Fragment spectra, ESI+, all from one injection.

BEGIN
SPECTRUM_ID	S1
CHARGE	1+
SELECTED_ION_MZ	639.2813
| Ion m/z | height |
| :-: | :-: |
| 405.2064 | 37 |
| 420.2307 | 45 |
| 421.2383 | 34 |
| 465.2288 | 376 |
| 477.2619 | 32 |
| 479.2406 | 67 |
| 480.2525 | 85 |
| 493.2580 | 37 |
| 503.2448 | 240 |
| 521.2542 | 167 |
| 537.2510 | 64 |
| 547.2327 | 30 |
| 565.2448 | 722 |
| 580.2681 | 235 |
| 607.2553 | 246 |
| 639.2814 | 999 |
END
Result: Ion formula probably C36H39N4O7+. Elutes at 12.7 min.
Peak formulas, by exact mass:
- 480.2525 = C32H34NO3+
- 503.2448 = C32H31N4O2+
- 547.2327 = C33H31N4O4+
- 565.2448 = C33H33N4O5+
- 607.2553 = C35H35N4O6+
- 639.2814 = C36H39N4O7+ (precursor)

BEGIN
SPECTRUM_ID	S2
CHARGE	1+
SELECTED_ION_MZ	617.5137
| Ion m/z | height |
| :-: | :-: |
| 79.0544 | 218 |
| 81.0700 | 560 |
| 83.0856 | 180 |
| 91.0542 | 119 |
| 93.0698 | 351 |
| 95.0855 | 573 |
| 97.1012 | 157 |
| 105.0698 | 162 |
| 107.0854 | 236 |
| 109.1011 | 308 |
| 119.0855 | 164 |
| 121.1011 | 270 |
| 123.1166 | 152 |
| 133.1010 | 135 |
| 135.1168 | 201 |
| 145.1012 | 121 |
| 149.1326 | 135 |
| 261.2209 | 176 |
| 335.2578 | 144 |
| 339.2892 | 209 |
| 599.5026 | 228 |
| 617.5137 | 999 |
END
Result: Ion formula probably C39H69O5+. Elutes at 12.7 min.
Peak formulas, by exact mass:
- 79.0544 = C6H7+
- 81.0700 = C6H9+
- 83.0856 = C6H11+
- 91.0542 = C7H7+
- 93.0698 = C7H9+
- 95.0855 = C7H11+
- 97.1012 = C7H13+
- 105.0698 = C8H9+
- 107.0854 = C8H11+
- 109.1011 = C8H13+
- 119.0855 = C9H11+
- 121.1011 = C9H13+
- 123.1166 = C9H15+
- 133.1010 = C10H13+
- 135.1168 = C10H15+
- 145.1012 = C11H13+
- 149.1326 = C11H17+
- 261.2209 = C18H29O+
- 335.2578 = C21H35O3+
- 339.2892 = C21H39O3+
- 599.5026 = C39H67O4+
- 617.5137 = C39H69O5+ (precursor)

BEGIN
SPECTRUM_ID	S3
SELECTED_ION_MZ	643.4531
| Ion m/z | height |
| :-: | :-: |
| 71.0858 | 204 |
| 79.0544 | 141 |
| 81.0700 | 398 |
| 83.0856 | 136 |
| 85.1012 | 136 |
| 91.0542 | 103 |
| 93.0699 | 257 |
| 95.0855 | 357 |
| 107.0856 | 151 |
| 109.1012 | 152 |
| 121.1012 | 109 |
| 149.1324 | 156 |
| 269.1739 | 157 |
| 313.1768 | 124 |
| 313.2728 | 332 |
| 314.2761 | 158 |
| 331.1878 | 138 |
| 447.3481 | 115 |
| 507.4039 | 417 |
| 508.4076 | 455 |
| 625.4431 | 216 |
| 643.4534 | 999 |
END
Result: Ion formula probably C37H64NaO7+. Another ion of the same compound would help confirm this. Elutes at 13.9 min.
Peak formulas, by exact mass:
- 71.0858 = C5H11+
- 79.0544 = C6H7+
- 81.0700 = C6H9+
- 83.0856 = C6H11+
- 85.1012 = C6H13+
- 91.0542 = C7H7+
- 93.0699 = C7H9+
- 95.0855 = C7H11+
- 107.0856 = C8H11+
- 109.1012 = C8H13+
- 121.1012 = C9H13+
- 149.1324 = C11H17+
- 269.1739 = C15H25O4+
- 313.1768 = C18H26NaO3+
- 313.2728 = C19H37O3+
- 331.1878 = C18H28NaO4+
- 447.3481 = C28H47O4+
- 625.4431 = C37H62NaO6+
- 643.4534 = C37H64NaO7+ (precursor)

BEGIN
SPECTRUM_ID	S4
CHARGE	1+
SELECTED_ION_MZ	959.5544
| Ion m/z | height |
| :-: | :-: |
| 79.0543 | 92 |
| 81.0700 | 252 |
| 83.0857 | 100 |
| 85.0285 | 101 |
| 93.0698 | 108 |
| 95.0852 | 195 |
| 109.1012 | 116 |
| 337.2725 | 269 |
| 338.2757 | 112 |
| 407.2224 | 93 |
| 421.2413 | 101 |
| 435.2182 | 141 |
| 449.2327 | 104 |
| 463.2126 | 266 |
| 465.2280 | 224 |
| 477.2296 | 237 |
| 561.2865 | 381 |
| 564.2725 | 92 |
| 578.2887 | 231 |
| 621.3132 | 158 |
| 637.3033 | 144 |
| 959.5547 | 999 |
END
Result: Fragments with one fitting formula: 109.1012 C8H13+, 95.0852 C7H11+, 93.0698 C7H9+, 85.0285 C4H5O2+, 83.0857 C6H11+, 81.0700 C6H9+, 79.0543 C6H7+. Elutes at 14.1 min.

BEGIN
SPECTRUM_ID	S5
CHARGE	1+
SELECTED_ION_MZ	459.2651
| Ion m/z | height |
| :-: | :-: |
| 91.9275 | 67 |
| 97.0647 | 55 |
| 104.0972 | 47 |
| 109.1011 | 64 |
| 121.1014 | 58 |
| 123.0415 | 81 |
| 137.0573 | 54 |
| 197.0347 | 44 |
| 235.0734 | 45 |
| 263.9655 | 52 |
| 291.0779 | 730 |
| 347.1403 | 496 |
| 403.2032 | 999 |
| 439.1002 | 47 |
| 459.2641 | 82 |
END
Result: Ion formula probably C27H40O4P+. Elutes at 14.3 min.
Peak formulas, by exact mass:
- 97.0647 = C6H9O+
- 109.1011 = C8H13+
- 121.1014 = C9H13+
- 291.0779 = C15H16O4P+
- 347.1403 = C19H24O4P+
- 403.2032 = C23H32O4P+
- 459.2641 = C27H40O4P+ (precursor)

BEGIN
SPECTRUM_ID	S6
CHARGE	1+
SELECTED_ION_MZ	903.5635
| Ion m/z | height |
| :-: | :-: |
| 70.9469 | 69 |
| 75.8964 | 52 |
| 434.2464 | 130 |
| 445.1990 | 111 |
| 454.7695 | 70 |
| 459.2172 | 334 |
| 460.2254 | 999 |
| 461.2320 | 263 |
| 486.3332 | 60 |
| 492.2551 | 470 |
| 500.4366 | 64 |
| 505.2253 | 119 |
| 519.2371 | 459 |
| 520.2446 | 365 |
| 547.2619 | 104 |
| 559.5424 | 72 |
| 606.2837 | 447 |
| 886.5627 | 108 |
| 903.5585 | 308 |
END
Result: Ion formula probably C55H75N4O7+. Elutes at 14.7 min.
Possible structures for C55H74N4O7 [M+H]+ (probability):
- C=Cc1c(C)c2cc3nc(c4c5nc(cc6[nH]c(cc1[nH]2)c(C)c6CC)C(C)=C5C(=O)OC4(O)C(=O)OC)C(CCC(=O)OCC=C(C)CCCC(C)CCCC(C)CCCC(C)C)C3C: 28%
- other: 72%
Peak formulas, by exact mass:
- 445.1990 = C26H27N3O4+•
- 486.3332 = C28H44N3O4+
- 492.2551 = C33H34NO3+
- 519.2371 = C31H35O7+
- 520.2446 = C29H34N3O6+
- 886.5627 = C55H74N4O6+•
- 903.5585 = C55H75N4O7+ (precursor)

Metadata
Organism: Ampelomyces
MS platform: Q Exactive
Preparation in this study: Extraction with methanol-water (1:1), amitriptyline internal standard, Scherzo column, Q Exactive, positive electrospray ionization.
Extract: methanol-water (1:1)
Method: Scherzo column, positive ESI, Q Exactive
Material: fungal Filtrate
Dataset: Tomato Endophyte Positive Mode
Accession: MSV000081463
